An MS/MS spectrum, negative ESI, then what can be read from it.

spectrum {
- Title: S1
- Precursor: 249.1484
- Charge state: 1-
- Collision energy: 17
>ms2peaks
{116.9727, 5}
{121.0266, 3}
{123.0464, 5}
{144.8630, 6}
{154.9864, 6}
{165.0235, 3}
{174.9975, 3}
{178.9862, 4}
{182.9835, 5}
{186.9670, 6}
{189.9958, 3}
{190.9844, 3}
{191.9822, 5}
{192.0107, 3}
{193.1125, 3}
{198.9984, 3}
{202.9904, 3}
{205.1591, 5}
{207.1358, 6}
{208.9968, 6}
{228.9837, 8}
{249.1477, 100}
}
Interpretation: Best ion formula, uncertain: C15H21O3-. Eluted at 7.3 min.

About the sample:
Species: Homo sapiens
Mass spectrometer: Agilent 6550 QTOF
Method: RPLC negative mode
Material: follicular fluid
Clinical group: unexplained infertility
Run details: sample source: Follicular fluid; fertility status: UI
Title: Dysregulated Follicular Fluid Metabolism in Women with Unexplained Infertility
